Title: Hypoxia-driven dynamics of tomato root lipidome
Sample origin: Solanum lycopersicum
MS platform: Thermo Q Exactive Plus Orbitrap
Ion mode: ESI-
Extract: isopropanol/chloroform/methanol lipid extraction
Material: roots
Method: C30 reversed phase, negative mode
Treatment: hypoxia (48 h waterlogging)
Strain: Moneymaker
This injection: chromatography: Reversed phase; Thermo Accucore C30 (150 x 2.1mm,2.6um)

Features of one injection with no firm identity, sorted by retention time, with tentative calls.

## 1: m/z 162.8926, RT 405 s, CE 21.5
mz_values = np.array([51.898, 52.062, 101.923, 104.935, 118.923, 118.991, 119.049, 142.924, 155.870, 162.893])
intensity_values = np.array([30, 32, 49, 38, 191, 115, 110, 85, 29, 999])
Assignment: Reads as inorganic or metal-containing ion. This scan alone may not settle the call. The spectrum may be mixed.

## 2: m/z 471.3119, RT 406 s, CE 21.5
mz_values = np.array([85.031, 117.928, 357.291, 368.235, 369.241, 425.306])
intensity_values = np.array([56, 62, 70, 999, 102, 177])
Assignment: Ion formula probably C29H43O5-. This scan alone may not settle the call.
Peak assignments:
  425.306 = C28H41O3- (loss of CH2O2)
  368.235 = C24H32O3-•

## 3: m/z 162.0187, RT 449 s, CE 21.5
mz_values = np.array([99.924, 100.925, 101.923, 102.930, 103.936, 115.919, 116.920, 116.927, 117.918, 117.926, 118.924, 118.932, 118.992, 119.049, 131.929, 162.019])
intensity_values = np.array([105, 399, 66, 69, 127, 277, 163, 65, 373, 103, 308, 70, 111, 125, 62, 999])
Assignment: Reads as inorganic or metal-containing ion.

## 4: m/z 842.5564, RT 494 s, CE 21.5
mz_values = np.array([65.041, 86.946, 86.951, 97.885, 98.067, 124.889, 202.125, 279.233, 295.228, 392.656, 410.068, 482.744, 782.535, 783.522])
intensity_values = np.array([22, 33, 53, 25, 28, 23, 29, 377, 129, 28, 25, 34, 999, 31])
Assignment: C45H81NO11P-; most likely C44H80NO9P as [M+HCOO]-. No structure assigned. Likely class: Glycerophospholipids.
Peak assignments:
  782.535 = C43H77NO9P- (loss of C2H4O2)
  295.228 = C18H31O3-
  279.233 = C18H31O2-

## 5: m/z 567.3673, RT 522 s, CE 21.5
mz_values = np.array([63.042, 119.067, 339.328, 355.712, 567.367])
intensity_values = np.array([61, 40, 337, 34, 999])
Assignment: Ion formula probably C28H56O9P-.

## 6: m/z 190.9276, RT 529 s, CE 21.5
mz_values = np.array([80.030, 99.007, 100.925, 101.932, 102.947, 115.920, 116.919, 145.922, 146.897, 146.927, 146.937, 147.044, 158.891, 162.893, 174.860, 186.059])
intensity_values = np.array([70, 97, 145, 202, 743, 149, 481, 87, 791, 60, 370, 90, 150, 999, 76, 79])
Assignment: Reads as inorganic or metal-containing ion. The spectrum may be mixed.

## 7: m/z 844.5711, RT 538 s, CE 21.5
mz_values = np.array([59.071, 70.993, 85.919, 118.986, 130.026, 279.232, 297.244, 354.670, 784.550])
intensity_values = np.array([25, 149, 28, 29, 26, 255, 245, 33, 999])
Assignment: Ion formula probably C45H83NO11P-.
Peak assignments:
  784.550 = C43H79NO9P- (loss of C2H4O2)
  297.244 = C18H33O3-
  279.232 = C18H31O2-

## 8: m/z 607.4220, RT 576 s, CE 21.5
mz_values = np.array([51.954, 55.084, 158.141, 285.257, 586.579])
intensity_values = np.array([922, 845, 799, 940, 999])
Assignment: Ion formula probably C35H59O8-. Much of the strong signal is not assigned to this ion.

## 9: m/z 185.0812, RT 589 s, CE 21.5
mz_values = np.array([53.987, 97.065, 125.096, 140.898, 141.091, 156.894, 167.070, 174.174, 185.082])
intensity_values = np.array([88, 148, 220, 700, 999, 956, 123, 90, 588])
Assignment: Precursor loses H2O to 167.070, CO2 to 141.091.

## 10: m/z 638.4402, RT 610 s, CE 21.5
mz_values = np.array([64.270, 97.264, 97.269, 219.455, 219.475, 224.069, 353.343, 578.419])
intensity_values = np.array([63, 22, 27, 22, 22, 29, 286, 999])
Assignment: Ion formula C32H65NO9P-; adduct and structure open. Likely class: Glycerophospholipids.
Peak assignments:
  578.419 = C30H61NO7P- (loss of C2H4O2)
  353.343 = C23H45O2-

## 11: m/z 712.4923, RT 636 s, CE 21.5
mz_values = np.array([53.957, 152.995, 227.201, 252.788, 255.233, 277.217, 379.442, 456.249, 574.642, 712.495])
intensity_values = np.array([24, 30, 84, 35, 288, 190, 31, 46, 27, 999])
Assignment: C39H71NO8P-; most likely C39H72NO8P as [M-H]-. No structure assigned. Likely class: Glycerophospholipids.
Peak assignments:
  712.495 = precursor
  277.217 = C18H29O2-
  255.233 = C16H31O2-
  227.201 = C14H27O2-

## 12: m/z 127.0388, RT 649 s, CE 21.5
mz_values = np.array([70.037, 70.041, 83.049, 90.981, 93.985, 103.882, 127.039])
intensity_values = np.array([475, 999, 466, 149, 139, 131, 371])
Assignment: Precursor loses CO2 to 83.049.

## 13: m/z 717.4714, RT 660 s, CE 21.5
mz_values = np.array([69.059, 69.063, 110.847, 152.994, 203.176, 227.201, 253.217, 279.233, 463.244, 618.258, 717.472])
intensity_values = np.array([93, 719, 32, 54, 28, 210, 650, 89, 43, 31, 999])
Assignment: Ion formula C38H70O10P-; adduct and structure open. Likely class: Glycerophospholipids.
Peak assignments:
  717.472 = precursor
  279.233 = C18H31O2-
  253.217 = C16H29O2-
  227.201 = C14H27O2-

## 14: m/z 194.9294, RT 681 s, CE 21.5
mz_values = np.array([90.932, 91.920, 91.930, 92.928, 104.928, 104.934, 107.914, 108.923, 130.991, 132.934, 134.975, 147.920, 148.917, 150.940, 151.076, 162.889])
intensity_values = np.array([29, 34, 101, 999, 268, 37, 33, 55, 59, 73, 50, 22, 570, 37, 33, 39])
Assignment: Reads as inorganic or metal-containing ion. The spectrum may be mixed.

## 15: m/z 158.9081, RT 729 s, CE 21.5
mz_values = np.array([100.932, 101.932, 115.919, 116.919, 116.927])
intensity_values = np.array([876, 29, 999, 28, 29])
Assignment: Reads as inorganic or metal-containing ion. The spectrum may be mixed.

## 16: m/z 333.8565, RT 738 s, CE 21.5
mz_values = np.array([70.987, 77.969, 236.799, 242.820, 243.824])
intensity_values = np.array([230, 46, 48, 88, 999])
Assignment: Reads as inorganic or metal-containing ion.
